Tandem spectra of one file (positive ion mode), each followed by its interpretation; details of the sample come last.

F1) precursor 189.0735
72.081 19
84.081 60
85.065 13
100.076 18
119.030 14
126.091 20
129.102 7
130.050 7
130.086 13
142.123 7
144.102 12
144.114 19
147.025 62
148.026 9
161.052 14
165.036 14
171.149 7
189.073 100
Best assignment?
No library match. No formula scored well. Low-mass fragments fit 130.050 C5H8NO3+, 84.081 C5H10N+. Elutes at 0.3 min.

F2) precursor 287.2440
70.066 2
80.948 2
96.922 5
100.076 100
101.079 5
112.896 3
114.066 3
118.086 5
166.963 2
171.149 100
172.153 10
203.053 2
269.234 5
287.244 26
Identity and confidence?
[M+H]+ of C14H30N4O2, probably N1,N12-Diacetylspermine, CC(=O)NCCCNCCCCNCCCNC(C)=O. Elutes at 0.3 min.
Fragment ions: 100.076 C5H10NO+; 118.086 C5H12NO2+; 171.149 C9H19N2O+; 269.234 C14H29N4O+ (loss of H2O); 287.244 C14H31N4O2+ precursor
Candidates for C14H30N4O2 [M+H]+, with the chance of each: N1,N12-Diacetylspermine, CC(=O)NCCCNCCCCNCCCNC(C)=O, p=0.72; other, p=0.28

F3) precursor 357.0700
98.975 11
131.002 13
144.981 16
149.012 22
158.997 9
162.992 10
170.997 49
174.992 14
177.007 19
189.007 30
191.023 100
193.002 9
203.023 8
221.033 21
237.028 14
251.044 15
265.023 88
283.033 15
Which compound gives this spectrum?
Likely metal adduct ion. Elutes at 0.3 min.

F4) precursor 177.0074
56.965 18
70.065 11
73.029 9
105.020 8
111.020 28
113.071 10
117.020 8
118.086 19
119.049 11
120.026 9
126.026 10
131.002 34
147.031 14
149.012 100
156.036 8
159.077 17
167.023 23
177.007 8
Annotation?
Likely metal adduct ion. This scan alone may not settle the call. Elutes at 0.3 min.

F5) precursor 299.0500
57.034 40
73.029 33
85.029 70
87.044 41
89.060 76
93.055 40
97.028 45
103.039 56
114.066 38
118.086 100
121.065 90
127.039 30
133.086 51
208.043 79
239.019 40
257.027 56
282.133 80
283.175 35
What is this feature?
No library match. No formula scored well. Low-mass fragments fit 127.039 C6H7O3+, 103.039 C4H7O3+, 93.055 C3H9O3+, 89.060 C4H9O2+, 87.044 C4H7O2+, 85.029 C4H5O2+, 73.029 C3H5O2+, 57.034 C3H5O+. Elutes at 0.3 min.

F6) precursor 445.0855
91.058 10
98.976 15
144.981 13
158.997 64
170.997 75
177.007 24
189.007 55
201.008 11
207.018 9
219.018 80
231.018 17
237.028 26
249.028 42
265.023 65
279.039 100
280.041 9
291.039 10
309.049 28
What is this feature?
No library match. Candidate ion formulas, none certain: C16H21N4O7S2+ (score 0.09, explains 100%). Neutral losses: C6H12O6 to 265.023. Elutes at 0.3 min.

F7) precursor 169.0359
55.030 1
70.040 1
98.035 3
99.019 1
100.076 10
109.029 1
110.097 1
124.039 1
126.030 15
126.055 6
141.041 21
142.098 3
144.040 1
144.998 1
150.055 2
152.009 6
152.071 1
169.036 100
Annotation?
[M+H]+ of C5H4N4O3; best candidate, uncertain: Uric acid, O=c1[nH]c(=O)c2[nH]c(O)nc2[nH]1. Elutes at 0.4 min.
Fragment ions: 55.030 C2H3N2+; 98.035 C3H4N3O+ (loss of C2HNO2); 99.019 C3H3N2O2+ (loss of C2H2N2O); 126.030 C4H4N3O2+ (loss of HNCO); 141.041 C4H5N4O2+ (loss of CO); 169.036 C5H5N4O3+ precursor
Candidates for C5H4N4O3 [M+H]+, with the chance of each: Uric acid, O=c1[nH]c(=O)c2[nH]c(O)nc2[nH]1, p=0.50; 2,4-dihydro-1H-pyrazolo[4,3-d]pyrimidine-3,5,7-trione, O=c1[nH]c(=O)c2[nH][nH]c(=O)c2[nH]1, p=0.04; other, p=0.46

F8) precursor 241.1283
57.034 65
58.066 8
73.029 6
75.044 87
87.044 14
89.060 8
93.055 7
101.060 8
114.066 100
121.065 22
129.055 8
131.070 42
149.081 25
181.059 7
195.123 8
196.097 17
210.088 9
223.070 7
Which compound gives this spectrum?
Ion C9H21O7+, likely [M+H]+ of C9H20O7; structure open. Elutes at 0.4 min.
Fragment ions: 57.034 C3H5O+; 73.029 C3H5O2+; 75.044 C3H7O2+; 87.044 C4H7O2+; 89.060 C4H9O2+; 93.055 C3H9O3+; 101.060 C5H9O2+; 121.065 C8H9O+; 129.055 C6H9O3+; 131.070 C6H11O3+; 149.081 C6H13O4+ (loss of C3H8O3); 195.123 C8H19O5+ (loss of CH2O2)
Candidates for C9H20O7 [M+H]+, with the chance of each: OCC(O)COCC(O)COCC(O)CO, p=0.12; OCC(O)COCC(CO)OCC(O)CO, p=0.04; OCC(O)COCC(O)COC(CO)CO, p=0.03; other, p=0.81

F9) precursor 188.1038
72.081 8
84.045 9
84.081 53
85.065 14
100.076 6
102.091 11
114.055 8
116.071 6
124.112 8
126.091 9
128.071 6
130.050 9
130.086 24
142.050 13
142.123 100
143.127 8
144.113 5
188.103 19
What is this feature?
Tentative composition C7H14N3O3+. This spectrum alone may not be enough to confirm it. Elutes at 0.4 min.
Fragment ions: 72.081 C4H10N+; 84.045 C4H6NO+; 84.081 C5H10N+; 85.065 C5H9O+; 100.076 C5H10NO+ (loss of C2H4N2O2); 102.091 C5H12NO+ (loss of C2H2N2O2); 114.055 C5H8NO2+ (loss of C2H6N2O); 116.071 C5H10NO2+ (loss of C2H4N2O); 128.071 C6H10NO2+ (loss of CH4N2O); 130.050 C5H8NO3+ (loss of C2H6N2); 130.086 C6H12NO2+ (loss of CH2N2O); 142.050 C6H8NO3+ (loss of CH6N2); 144.113 C6H14N3O+ (loss of CO2); 188.103 C7H14N3O3+ precursor
Candidates for C7H13N3O3 [M+H]+, with the chance of each: 5-guanidino-3-methyl-2-oxopentanoic acid, CC(CCNC(=N)N)C(=O)C(=O)O, p=0.08; 6-(diaminomethylideneamino)-2-oxohexanoic acid, NC(N)=NCCCCC(=O)C(=O)O, p=0.03; other, p=0.89

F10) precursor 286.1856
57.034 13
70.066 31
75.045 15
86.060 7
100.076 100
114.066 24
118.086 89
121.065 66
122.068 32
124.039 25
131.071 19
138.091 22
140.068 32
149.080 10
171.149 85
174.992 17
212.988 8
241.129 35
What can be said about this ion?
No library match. No formula scored well. Low-mass fragments fit 118.086 C5H12NO2+, 86.060 C4H8NO+, 75.045 C3H7O2+, 70.066 C4H8N+, 57.034 C3H5O+. Elutes at 0.4 min.

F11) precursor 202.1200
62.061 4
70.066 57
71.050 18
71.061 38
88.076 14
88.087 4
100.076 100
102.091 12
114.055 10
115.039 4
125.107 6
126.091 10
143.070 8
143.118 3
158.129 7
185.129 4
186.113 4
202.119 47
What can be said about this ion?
Ion C8H16N3O3+, likely [M+H]+ of C8H15N3O3; structure open. Elutes at 0.4 min.
Fragment ions: 62.061 C2H8NO+; 70.066 C4H8N+; 71.050 C4H7O+; 71.061 C3H7N2+; 88.076 C4H10NO+; 100.076 C5H10NO+; 102.091 C5H12NO+; 114.055 C5H8NO2+ (loss of C3H8N2O); 115.039 C5H7O3+ (loss of C3H9N3); 125.107 C7H13N2+ (loss of CH3NO3); 126.091 C7H12NO+ (loss of CH4N2O2); 143.070 C7H11O3+ (loss of CH5N3); 158.129 C7H16N3O+ (loss of CO2); 202.119 C8H16N3O3+ precursor

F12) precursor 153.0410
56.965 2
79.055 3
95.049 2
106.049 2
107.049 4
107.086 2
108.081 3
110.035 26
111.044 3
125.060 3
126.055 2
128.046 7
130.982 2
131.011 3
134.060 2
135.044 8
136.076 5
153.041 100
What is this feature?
Ion C5H5N4O2+, likely [M+H]+ of C5H4N4O2; structure open. Elutes at 0.4 min.

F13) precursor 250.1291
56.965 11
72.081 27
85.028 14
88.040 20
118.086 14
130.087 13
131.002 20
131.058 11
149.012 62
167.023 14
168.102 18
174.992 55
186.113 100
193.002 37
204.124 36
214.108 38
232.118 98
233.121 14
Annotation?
Ion C10H20NO6+, likely [M+H]+ of C10H19NO6; structure open. Elutes at 0.4 min.
Fragment ions: 72.081 C4H10N+; 85.028 C4H5O2+; 88.040 C3H6NO2+; 118.086 C5H12NO2+; 130.087 C6H12NO2+; 168.102 C9H14NO2+ (loss of CH6O4); 186.113 C9H16NO3+ (loss of CH2O2 + H2O); 204.124 C9H18NO4+ (loss of CH2O2); 214.108 C10H16NO4+ (loss of 2 H2O); 232.118 C10H18NO5+ (loss of H2O)
Candidates for C10H19NO6 [M+H]+, with the chance of each: CC(C)C(NCC1(O)OCC(O)C1O)C(=O)O (in silico), p=0.14; CC(C)C(NCC(=O)C(O)C(O)CO)C(=O)O, p=0.13; O=C(O)CCCCNCC1(O)OCC(O)C1O, p=0.04; other, p=0.69

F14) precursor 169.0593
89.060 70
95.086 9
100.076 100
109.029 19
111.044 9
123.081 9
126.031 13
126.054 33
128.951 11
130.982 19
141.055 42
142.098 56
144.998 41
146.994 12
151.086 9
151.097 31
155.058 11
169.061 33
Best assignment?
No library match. No formula scored well. Neutral losses: HNCO to 126.054. Low-mass fragments fit 89.060 C4H9O2+. Elutes at 0.4 min.

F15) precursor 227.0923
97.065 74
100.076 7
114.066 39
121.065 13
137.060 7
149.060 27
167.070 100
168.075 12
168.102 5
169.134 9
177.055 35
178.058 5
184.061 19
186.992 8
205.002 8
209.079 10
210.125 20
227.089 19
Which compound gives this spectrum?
Tentative composition C11H15O5+. Elutes at 0.5 min.
Fragment ions: 97.065 C6H9O+; 121.065 C8H9O+; 137.060 C8H9O2+ (loss of C3H6O3); 149.060 C9H9O2+ (loss of C2H6O3); 167.070 C9H11O3+ (loss of C2H4O2); 177.055 C10H9O3+ (loss of CH6O2); 227.089 C11H15O5+ precursor
Candidates for C11H14O5 [M+H]+, with the chance of each: COC(=O)C1=COC(O)C2C1CC1OC12C, p=0.14; other, p=0.86

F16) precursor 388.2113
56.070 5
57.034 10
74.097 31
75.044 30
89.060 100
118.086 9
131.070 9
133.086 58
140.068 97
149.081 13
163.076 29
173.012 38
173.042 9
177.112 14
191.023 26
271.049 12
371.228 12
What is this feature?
Tentative composition C22H30NO5+. This scan alone may not settle the call. Elutes at 0.5 min.
Fragment ions: 57.034 C3H5O+; 74.097 C4H12N+; 75.044 C3H7O2+; 118.086 C5H12NO2+; 131.070 C6H11O3+; 149.081 C6H13O4+; 163.076 C10H11O2+

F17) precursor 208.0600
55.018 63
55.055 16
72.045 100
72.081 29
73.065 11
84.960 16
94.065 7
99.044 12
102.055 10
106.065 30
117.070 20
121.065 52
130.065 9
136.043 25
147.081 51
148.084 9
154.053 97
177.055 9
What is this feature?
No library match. No formula scored well. Low-mass fragments fit 130.065 C9H8N+, 106.065 C7H8N+, 102.055 C4H8NO2+, 94.065 C6H8N+, 73.065 C4H9O+, 72.081 C4H10N+, 72.045 C3H6NO+, 55.055 C4H7+, 55.018 C3H3O+. Elutes at 0.5 min.

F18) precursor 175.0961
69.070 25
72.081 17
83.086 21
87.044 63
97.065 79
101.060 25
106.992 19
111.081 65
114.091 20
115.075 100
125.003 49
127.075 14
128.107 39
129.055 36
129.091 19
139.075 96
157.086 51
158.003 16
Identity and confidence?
Ion C8H15O4+, likely [M+H]+ of C8H14O4; structure open. Elutes at 0.5 min.
Fragment ions: 69.070 C5H9+; 83.086 C6H11+ (loss of C2H4O4); 87.044 C4H7O2+ (loss of C4H8O2); 97.065 C6H9O+ (loss of C2H6O3); 101.060 C5H9O2+ (loss of C3H6O2); 111.081 C7H11O+ (loss of CH2O2 + H2O); 115.075 C6H11O2+ (loss of C2H4O2); 127.075 C7H11O2+ (loss of CH4O2); 129.055 C6H9O3+ (loss of C2H6O); 129.091 C7H13O2+ (loss of CH2O2); 139.075 C8H11O2+ (loss of 2 H2O); 157.086 C8H13O3+ (loss of H2O)

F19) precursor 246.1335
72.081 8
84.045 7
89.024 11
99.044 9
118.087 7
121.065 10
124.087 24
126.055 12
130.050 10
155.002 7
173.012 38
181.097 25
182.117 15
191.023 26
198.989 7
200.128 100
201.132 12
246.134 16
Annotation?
Ion C11H20NO5+, likely [M+H]+ of C11H19NO5; structure open. Elutes at 0.6 min.
Fragment ions: 72.081 C4H10N+; 84.045 C4H6NO+; 89.024 C3H5O3+; 99.044 C5H7O2+; 118.087 C5H12NO2+; 121.065 C8H9O+; 126.055 C6H8NO2+; 130.050 C5H8NO3+; 182.117 C10H16NO2+ (loss of CH2O2 + H2O); 200.128 C10H18NO3+ (loss of CH2O2); 246.134 C11H20NO5+ precursor

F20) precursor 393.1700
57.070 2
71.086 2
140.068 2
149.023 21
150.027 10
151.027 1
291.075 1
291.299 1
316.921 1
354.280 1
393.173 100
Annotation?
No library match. No formula scored well. Low-mass fragments fit 71.086 C5H11+, 57.070 C4H9+. Elutes at 0.6 min.

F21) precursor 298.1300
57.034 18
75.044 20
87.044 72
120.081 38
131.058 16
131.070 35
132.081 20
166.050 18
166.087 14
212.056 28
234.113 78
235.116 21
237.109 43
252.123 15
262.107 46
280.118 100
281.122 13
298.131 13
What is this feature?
Tentative composition C14H20NO6+. This scan alone may not settle the call. Elutes at 0.6 min.
Fragment ions: 57.034 C3H5O+; 75.044 C3H7O2+; 87.044 C4H7O2+; 120.081 C8H10N+; 131.070 C6H11O3+; 132.081 C9H10N+; 166.050 C8H8NO3+; 166.087 C9H12NO2+; 212.056 C9H10NO5+ (loss of C5H10O); 234.113 C13H16NO3+ (loss of CH2O2 + H2O); 252.123 C13H18NO4+ (loss of CH2O2); 262.107 C14H16NO4+ (loss of 2 H2O); 280.118 C14H18NO5+ (loss of H2O); 298.131 C14H20NO6+ precursor
Candidates for C14H19NO6 [M+H]+, with the chance of each: O=C(O)C(Cc1ccccc1)NCC1(O)OCC(O)C1O, p=0.13; O=C(O)C(Cc1ccccc1)NCC(=O)C(O)C(O)CO, p=0.10; other, p=0.77

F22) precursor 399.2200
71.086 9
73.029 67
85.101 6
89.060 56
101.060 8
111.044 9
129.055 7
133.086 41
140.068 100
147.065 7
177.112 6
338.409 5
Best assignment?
Ion C17H35O10+, likely [M+H]+ of C17H34O10; structure open. This scan alone may not settle the call. Elutes at 0.6 min.
Fragment ions: 71.086 C5H11+; 73.029 C3H5O2+; 85.101 C6H13+; 89.060 C4H9O2+; 101.060 C5H9O2+; 111.044 C6H7O2+; 129.055 C6H9O3+; 133.086 C6H13O3+; 147.065 C6H11O4+; 177.112 C8H17O4+
Candidates for C17H34O10 [M+H]+, with the chance of each: O=COCCOCCOCCOCCOCCOCCOCCOCCO (in silico), p=0.12; O=C(O)CCOCCOCCOCCOCCOCCOCCOCCO, p=0.11; other, p=0.77

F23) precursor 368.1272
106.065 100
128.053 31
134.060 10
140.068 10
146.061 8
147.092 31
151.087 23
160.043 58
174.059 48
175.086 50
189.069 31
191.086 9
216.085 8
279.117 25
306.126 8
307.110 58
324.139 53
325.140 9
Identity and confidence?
Tentatively CC1(C)SC(C(NC(=O)C(N)c2ccccc2)C(=O)O)NC1C(=O)O or a related isomer (C16H21N3O5S, [M+H]+). Elutes at 0.6 min.
Fragment ions: 106.065 C7H8N+; 128.053 C6H10NS+; 134.060 C8H8NO+; 147.092 C9H11N2+; 151.087 C8H11N2O+; 160.043 C6H10NO2S+; 174.059 C7H12NO2S+; 175.086 C10H11N2O+; 216.085 C13H14NS+; 279.117 C14H19N2O2S+ (loss of C2H3NO3); 306.126 C15H20N3O2S+ (loss of CH2O3); 307.110 C15H19N2O3S+ (loss of CH3NO2); 324.139 C15H22N3O3S+ (loss of CO2)
Candidates for C16H21N3O5S [M+H]+, with the chance of each: CC1(C)SC(C(NC(=O)C(N)c2ccccc2)C(=O)O)NC1C(=O)O, p=0.58; other, p=0.42

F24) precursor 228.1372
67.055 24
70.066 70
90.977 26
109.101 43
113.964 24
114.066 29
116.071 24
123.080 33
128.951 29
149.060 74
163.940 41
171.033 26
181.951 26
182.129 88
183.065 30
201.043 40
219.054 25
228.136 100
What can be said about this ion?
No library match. No formula scored well. Low-mass fragments fit 109.101 C8H13+, 70.066 C4H8N+, 67.055 C5H7+. Elutes at 0.7 min.

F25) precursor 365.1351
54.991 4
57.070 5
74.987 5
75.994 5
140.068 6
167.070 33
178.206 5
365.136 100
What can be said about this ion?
Tentative composition C20H22NaO5+. This scan alone may not settle the call. Elutes at 0.7 min.
Fragment ions: 57.070 C4H9+; 167.070 C9H11O3+; 365.136 C20H22NaO5+ precursor

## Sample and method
Sample origin: Homo sapiens
Instrument: Q Exactive
Time: day 1
Extract: ethanol-water (9:1)
Method: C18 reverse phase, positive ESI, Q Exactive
